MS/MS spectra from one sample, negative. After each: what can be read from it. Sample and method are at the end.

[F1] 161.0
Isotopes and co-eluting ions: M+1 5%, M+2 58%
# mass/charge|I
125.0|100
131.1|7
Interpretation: Ion formula C6H3Cl2O-; adduct and structure open. May be an in-source fragment. RT 2573 s. Energy setting: 35.

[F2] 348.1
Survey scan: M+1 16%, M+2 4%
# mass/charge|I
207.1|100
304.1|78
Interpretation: [M-H]- of C16H19N3O4S; a weak lead is Ampicillin, CC1(C)SC2C(NC(=O)C(N)c3ccccc3)C(=O)N2C1C(=O)O or something close to it. A better scan would help confirm this. Confidence 0.56. RT 2574 s. Energy setting: 35.
Candidates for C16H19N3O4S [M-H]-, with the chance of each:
  Ampicillin, CC1(C)SC2C(NC(=O)C(N)c3ccccc3)C(=O)N2C1C(=O)O (0.56)
  CC1(C)SC2CN(NC(=O)Cc3ccccc3)C(=O)N2C1C(=O)O (0.06)
  Penicillin T, CC1(C)SC2C(NC(=O)Cc3ccc(N)cc3)C(=O)N2C1C(=O)O (0.06)
  cephradine, CC1=C(C(=O)O)N2C(=O)C(NC(=O)C(N)C3=CCC=CC3)C2SC1 (0.04)
  other (0.28)

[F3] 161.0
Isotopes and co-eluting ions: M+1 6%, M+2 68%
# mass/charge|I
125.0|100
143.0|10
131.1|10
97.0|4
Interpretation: Best ion formula, uncertain: C6H3Cl2O-. May be an in-source fragment. RT 2575 s. Energy setting: 35.

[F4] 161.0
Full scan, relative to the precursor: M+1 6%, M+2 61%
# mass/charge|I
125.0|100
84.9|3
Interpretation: Best ion formula, uncertain: C6H3Cl2O-. May be an in-source fragment. RT 2577 s. Energy setting: 35.

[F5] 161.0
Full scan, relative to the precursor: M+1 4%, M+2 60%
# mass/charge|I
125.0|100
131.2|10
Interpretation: Best ion formula, uncertain: C6H3Cl2O-. May be an in-source fragment. RT 2578 s. Energy setting: 35.

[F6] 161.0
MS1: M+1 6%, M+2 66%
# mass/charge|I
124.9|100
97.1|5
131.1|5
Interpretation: Best ion formula, uncertain: C6H3Cl2O-. May be an in-source fragment. RT 2580 s. Energy setting: 35.

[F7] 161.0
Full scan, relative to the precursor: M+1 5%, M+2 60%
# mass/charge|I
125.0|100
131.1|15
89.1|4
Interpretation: Best ion formula, uncertain: C6H3Cl2O-. May be an in-source fragment. RT 2582 s. Energy setting: 35.

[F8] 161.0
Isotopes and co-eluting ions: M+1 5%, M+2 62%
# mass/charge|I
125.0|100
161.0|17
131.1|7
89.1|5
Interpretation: Best ion formula, uncertain: C6H3Cl2O-. May be an in-source fragment. RT 2584 s. Energy setting: 35.

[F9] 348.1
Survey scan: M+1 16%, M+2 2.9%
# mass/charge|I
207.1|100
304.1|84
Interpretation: [M-H]- of C16H19N3O4S; a weak lead is Ampicillin, CC1(C)SC2C(NC(=O)C(N)c3ccccc3)C(=O)N2C1C(=O)O or something close to it. A better scan would help confirm this. Confidence 0.56. RT 2585 s. Energy setting: 35.
Candidates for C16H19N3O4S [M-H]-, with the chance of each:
  Ampicillin, CC1(C)SC2C(NC(=O)C(N)c3ccccc3)C(=O)N2C1C(=O)O (0.56)
  CC1(C)SC2CN(NC(=O)Cc3ccccc3)C(=O)N2C1C(=O)O (0.06)
  Penicillin T, CC1(C)SC2C(NC(=O)Cc3ccc(N)cc3)C(=O)N2C1C(=O)O (0.06)
  cephradine, CC1=C(C(=O)O)N2C(=O)C(NC(=O)C(N)C3=CCC=CC3)C2SC1 (0.04)
  other (0.28)

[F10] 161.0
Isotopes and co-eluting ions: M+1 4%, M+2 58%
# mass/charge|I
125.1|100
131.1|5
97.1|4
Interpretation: Best ion formula, uncertain: C6H3Cl2O-. May be an in-source fragment. RT 2585 s. Energy setting: 35.

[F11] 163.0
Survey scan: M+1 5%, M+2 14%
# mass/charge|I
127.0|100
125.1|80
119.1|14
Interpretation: Best ion formula, uncertain: C6H3Cl2O-. What was isolated is the M+2 isotope of that ion. RT 2586 s. Energy setting: 35.

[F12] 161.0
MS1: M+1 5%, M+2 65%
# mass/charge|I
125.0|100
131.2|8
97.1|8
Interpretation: Ion formula C6H3Cl2O-; adduct and structure open. A better scan would help confirm this. RT 2587 s. Energy setting: 35.

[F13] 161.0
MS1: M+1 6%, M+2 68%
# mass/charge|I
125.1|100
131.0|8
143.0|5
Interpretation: Ion formula C6H3Cl2O-; adduct and structure open. A better scan would help confirm this. RT 2589 s. Energy setting: 35.

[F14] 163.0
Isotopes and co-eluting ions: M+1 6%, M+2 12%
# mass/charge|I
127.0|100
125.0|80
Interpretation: Best ion formula, uncertain: C6H3Cl2O-. What was isolated is the M+2 isotope of that ion. RT 2591 s. Energy setting: 35.

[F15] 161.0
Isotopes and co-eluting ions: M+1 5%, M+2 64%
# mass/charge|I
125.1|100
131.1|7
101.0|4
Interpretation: Ion formula C6H3Cl2O-; adduct and structure open. A better scan would help confirm this. RT 2593 s. Energy setting: 35.

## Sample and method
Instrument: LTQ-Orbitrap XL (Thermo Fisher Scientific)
Run details: blank injection
Data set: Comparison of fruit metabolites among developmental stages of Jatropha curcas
